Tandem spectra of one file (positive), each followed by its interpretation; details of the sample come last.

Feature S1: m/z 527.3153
(200.140, 100) <C9H18N3O2+>
(187.107, 60)
(228.135, 50) <C10H18N3O3+>
(129.106, 30)
(229.151, 26)
(171.113, 20) <C8H15N2O2+>
(215.142, 19) <C13H17N3+•>
(183.115, 18)
(201.139, 18) <C13H17N2+>
(86.102, 18)
(183.149, 16) <C10H19N2O+>
(120.084, 15)
(143.124, 15)
(147.082, 14) <C10H11O+>
(230.078, 14) <C8H12N3O5+>
(130.054, 13)
(211.143, 13)
(173.131, 13)
(84.087, 12)
(197.129, 12) <C10H17N2O2+>
(110.076, 11)
(155.118, 11) <C8H15N2O+>
(185.059, 11)
(201.090, 10)
(141.106, 10)
(299.169, 10)
(185.095, 9)
(156.082, 9) <C11H10N+>
-> Ion formula probably C24H43N6O7+. Estimated probability 0.69. Eluted at 3.3 min.

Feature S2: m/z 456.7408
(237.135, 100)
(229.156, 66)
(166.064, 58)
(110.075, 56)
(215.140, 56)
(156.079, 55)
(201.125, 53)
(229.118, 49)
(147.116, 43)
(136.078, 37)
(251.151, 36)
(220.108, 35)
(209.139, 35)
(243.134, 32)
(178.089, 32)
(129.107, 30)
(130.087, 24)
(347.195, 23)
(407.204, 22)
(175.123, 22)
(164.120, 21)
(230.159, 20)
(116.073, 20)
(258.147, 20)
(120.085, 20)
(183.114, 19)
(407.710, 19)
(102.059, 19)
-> Small ions: 130.087 C6H12NO2+. No formula scored well. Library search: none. Eluted at 3.4 min.

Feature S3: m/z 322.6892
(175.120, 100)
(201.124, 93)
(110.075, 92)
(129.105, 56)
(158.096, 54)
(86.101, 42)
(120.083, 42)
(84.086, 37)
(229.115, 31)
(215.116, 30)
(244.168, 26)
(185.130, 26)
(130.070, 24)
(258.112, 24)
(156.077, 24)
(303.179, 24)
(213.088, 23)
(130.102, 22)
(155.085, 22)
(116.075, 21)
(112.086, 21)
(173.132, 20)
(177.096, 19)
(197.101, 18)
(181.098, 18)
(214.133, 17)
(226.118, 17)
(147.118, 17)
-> No formula scored well. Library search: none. Eluted at 3.4 min.

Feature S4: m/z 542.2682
(187.145, 100) <C9H19N2O2+>
(215.141, 45) <C13H17N3+•>
(295.166, 44) <C15H23N2O4+>
(331.186, 40) <C15H27N2O6+>
(218.103, 39) <C9H16NO5+>
(136.080, 36)
(279.169, 35)
(187.111, 34) <C11H13N3+•>
(313.174, 31)
(265.154, 31) <C14H21N2O3+>
(200.091, 29) <C9H14NO4+>
(156.078, 27) <C6H10N3O2+>
(251.138, 27)
(86.101, 26)
(244.127, 24)
(211.142, 24)
(129.105, 23)
(279.134, 21) <C14H19N2O4+>
(201.121, 21)
(143.122, 21)
(173.131, 21)
(173.095, 19) <C10H11N3+•>
(185.094, 19) <C11H11N3+•>
(269.155, 18) <C18H21O2+>
(227.174, 18)
(157.137, 18)
(197.130, 17) <C10H17N2O2+>
(110.077, 16)
-> Likely formula C25H39N3O10 ([M+H]+, ion C25H40N3O10+). This scan alone may not settle the call. Estimated probability 0.85. Eluted at 3.4 min.
Structure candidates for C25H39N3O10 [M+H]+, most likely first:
- CC(C)CC(NC(=O)C(NCC(=O)C(O)C(O)C(O)CO)C(C)O)C(=O)NC(Cc1ccccc1)C(=O)O (in silico) (15%)
- none of these (85%)

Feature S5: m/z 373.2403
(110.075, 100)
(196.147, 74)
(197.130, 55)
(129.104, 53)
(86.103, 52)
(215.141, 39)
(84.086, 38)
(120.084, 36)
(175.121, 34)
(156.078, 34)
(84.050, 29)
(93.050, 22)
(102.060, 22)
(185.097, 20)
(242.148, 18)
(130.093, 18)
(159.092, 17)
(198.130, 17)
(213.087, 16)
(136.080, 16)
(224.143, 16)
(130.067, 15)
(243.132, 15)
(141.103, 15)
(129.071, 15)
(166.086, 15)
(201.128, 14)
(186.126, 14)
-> Ion formula probably C17H33N4O5+. This scan alone may not settle the call. Eluted at 3.4 min.

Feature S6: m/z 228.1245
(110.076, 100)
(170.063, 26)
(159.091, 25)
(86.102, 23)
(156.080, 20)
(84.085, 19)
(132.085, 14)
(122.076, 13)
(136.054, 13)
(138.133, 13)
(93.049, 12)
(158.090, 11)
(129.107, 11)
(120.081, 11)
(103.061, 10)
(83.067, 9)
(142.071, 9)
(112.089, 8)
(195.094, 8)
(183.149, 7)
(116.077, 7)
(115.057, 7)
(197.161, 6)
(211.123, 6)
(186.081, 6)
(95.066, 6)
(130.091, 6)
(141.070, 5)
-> Small ions: 120.081 C8H10N+. No formula scored well. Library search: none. Eluted at 3.4 min.

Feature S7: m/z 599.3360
(284.124, 100) <C12H18N3O5+>
(201.124, 97) <C9H17N2O3+>
(397.205, 60) <C13H29N6O8+>
(155.083, 48)
(183.149, 48) <C10H19N2O+>
(369.215, 43)
(599.341, 41) <C27H47N6O9+ (precursor)>
(244.130, 38) <C10H18N3O4+>
(211.142, 35) <C9H17N5O+•>
(229.119, 32)
(486.252, 29)
(256.129, 27) <C11H18N3O4+>
(86.101, 25)
(227.100, 23) <C5H15N4O6+>
(215.141, 22) <C13H17N3+•>
(268.168, 22)
(242.150, 21) <C11H20N3O3+>
(312.152, 21)
(442.277, 20) <C18H40N3O9+>
(197.131, 19)
(102.060, 19)
(187.109, 19) <C8H15N2O3+>
(84.083, 19)
(127.089, 18)
(199.106, 18) <C7H13N5O2+•>
(482.290, 17) <C24H40N3O7+>
(199.182, 16) <C11H23N2O+>
(300.158, 16)
-> Ion formula probably C27H47N6O9+. This scan alone may not settle the call. Estimated probability 0.67. Eluted at 3.4 min.

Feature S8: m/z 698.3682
(252.134, 100)
(155.084, 99)
(323.207, 58)
(698.374, 51) <C31H52N7O11+ (precursor)>
(127.091, 47)
(351.202, 46)
(242.114, 44) <C10H16N3O4+>
(260.125, 42)
(257.124, 35)
(244.129, 30) <C10H18N3O4+>
(438.232, 26)
(373.214, 24)
(272.161, 22) <C12H22N3O4+>
(567.276, 22) <C25H39N6O9+>
(156.082, 21) <C11H10N+>
(229.153, 20)
(185.095, 20) <C11H11N3+•>
(345.212, 19)
(253.141, 19)
(203.105, 18) <C9H11N6+>
(410.230, 17) <C20H32N3O6+>
(175.110, 17) <C10H13N3+•>
(680.370, 16)
(413.203, 16)
(101.075, 15)
(213.159, 15)
(245.117, 15) <C15H17O3+>
(544.300, 15)
-> Ion formula probably C31H52N7O11+. This scan alone may not settle the call. Estimated probability 0.73. Eluted at 3.4 min.

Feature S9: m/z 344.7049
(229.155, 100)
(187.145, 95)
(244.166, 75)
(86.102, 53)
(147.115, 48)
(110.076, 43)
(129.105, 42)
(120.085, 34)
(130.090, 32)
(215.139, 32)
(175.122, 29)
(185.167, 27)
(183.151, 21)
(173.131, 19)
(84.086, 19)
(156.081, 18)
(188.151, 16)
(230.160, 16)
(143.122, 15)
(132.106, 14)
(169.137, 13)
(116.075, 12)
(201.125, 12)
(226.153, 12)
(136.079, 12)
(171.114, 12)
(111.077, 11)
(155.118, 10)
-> No formula scored well. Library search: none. Eluted at 3.4 min.

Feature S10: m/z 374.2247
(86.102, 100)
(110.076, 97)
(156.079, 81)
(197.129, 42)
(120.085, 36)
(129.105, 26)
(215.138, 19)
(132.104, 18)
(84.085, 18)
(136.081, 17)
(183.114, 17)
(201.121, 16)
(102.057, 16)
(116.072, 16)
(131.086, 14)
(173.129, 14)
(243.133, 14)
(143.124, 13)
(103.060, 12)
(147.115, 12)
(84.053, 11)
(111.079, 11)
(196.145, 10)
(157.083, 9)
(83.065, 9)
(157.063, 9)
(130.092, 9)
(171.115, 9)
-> Small ions: 131.086 C10H11+. No formula scored well. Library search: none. Eluted at 3.4 min.

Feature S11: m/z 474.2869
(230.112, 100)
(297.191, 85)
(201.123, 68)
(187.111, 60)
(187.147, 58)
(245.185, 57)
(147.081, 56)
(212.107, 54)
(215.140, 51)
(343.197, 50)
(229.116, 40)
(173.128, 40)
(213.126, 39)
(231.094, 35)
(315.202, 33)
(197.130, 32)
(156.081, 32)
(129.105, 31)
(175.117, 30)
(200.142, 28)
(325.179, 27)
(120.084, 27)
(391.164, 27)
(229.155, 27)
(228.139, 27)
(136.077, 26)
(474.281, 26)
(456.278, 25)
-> Small ions: 156.081 C11H10N+, 136.077 C8H10NO+. No formula scored well. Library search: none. Eluted at 3.5 min.

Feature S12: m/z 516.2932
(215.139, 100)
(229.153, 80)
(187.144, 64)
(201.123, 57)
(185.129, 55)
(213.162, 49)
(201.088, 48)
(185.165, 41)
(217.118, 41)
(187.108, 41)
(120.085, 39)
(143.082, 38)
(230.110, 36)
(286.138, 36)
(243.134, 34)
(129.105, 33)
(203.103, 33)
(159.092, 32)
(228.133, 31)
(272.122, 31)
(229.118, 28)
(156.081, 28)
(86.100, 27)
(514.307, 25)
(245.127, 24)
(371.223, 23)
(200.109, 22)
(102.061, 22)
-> Small ions: 159.092 C10H11N2+, 156.081 C11H10N+. No formula scored well. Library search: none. Eluted at 3.5 min.

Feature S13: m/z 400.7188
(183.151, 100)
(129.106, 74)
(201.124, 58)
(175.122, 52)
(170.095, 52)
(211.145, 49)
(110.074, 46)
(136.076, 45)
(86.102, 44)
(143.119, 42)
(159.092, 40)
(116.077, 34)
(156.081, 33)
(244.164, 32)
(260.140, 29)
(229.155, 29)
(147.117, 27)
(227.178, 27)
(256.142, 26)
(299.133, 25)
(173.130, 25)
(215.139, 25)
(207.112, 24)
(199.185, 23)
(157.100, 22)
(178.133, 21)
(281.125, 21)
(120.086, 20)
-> Small ions: 159.092 C10H11N2+, 156.081 C11H10N+, 147.117 C11H15+, 143.119 C7H15N2O+. No formula scored well. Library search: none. Eluted at 3.5 min.

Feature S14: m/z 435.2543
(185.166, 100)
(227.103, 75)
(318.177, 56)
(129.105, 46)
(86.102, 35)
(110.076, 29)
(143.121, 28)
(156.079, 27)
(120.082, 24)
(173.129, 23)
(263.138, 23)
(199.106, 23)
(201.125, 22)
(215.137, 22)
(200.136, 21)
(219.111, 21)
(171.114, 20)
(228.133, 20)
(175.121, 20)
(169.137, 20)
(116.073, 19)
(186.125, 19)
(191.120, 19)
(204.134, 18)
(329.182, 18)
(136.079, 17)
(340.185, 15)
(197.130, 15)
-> Small ions: 120.082 C8H10N+. No formula scored well. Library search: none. Eluted at 3.5 min.

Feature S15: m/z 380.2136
(187.146, 100) <C9H19N2O2+>
(156.081, 39) <C11H10N+>
(129.105, 19)
(120.084, 16)
(86.103, 16)
(215.138, 14)
(143.121, 14)
(187.106, 14)
(188.113, 13)
(110.073, 12)
(201.123, 11) <C9H17N2O3+>
(147.115, 10)
(158.096, 10) <C11H12N+>
(115.090, 9)
(166.087, 9) <C9H12NO2+>
(116.076, 9)
(244.125, 9)
(269.152, 9) <C13H21N2O4+>
(84.087, 8)
(173.133, 8) <C13H17+>
(244.166, 8) <C11H22N3O3+>
(188.150, 8)
(215.112, 7)
(323.147, 7)
(141.108, 7)
(197.124, 7)
(255.144, 7)
(181.104, 7)
-> Tentatively Thr-Ile-Phe, CCC(C)C(NC(=O)C(N)C(C)O)C(=O)NC(Cc1ccccc1)C(=O)O or a related isomer (C19H29N3O5, [M+H]+). This scan alone may not settle the call. Estimated probability 0.51. Eluted at 3.5 min.
Structure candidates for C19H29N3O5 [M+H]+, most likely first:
- Thr-Ile-Phe, CCC(C)C(NC(=O)C(N)C(C)O)C(=O)NC(Cc1ccccc1)C(=O)O (6%)
- Ile-Thr-Phe, CCC(C)C(N)C(=O)NC(C(=O)NC(Cc1ccccc1)C(=O)O)C(C)O (4%)
- Leu-Thr-Phe, CC(C)CC(N)C(=O)NC(C(=O)NC(Cc1ccccc1)C(=O)O)C(C)O (3%)
- Thr-Leu-Phe, CC(C)CC(NC(=O)C(N)C(C)O)C(=O)NC(Cc1ccccc1)C(=O)O (3%)
- none of these (84%)

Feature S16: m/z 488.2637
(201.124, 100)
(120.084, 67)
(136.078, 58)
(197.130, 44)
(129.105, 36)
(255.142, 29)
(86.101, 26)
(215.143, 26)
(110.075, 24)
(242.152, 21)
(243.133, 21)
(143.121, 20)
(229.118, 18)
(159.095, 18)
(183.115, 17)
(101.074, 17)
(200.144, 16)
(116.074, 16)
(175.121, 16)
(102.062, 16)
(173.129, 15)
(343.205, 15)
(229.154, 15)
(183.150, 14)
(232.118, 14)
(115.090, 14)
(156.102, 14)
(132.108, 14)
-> No formula scored well. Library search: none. Eluted at 3.5 min.

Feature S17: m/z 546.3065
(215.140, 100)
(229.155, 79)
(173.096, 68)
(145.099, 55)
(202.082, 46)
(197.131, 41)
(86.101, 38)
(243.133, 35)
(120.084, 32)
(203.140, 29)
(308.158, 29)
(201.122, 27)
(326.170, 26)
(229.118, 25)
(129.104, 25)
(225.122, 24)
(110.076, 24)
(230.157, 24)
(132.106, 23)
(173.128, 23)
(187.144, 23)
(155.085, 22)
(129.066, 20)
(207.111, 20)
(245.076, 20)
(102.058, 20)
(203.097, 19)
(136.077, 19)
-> Ion formula probably C30H44NO8+. This spectrum alone may not be enough to confirm it. Some main peaks are unassigned, so the spectrum may be mixed. Eluted at 3.5 min.

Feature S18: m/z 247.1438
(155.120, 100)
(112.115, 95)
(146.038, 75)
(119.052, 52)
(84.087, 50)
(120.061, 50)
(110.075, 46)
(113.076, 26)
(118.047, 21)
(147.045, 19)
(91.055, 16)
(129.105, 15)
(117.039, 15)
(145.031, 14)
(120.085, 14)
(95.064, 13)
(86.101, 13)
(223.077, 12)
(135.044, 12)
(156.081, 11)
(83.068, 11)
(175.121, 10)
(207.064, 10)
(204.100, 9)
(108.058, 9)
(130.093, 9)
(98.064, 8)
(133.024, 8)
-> Losses from the precursor: C3H9NO2 to 156.081. Small ions: 156.081 C11H10N+, 91.055 C7H7+. No formula scored well. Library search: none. Eluted at 3.5 min.

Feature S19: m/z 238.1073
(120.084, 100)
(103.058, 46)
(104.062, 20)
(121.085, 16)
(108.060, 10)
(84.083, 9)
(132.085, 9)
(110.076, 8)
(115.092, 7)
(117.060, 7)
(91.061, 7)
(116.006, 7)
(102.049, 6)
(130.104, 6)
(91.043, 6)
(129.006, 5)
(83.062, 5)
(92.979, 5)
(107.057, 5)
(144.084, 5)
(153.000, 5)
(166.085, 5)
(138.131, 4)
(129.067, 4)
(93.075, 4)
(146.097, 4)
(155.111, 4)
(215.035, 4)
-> Composition C12H16NO4+; not identified further. This scan alone may not settle the call. Some main peaks are unassigned, so the spectrum may be mixed. Eluted at 3.5 min.

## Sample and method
Sample origin: Mus musculus
MS platform: maXis 4G
Preparation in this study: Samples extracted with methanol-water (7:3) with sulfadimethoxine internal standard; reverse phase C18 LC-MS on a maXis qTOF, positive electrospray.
Sample metadata: treatment: PLT bile acid gavage; material: jejunum; extract: methanol-water (7:3)
Study: Bile acids gavage experiment
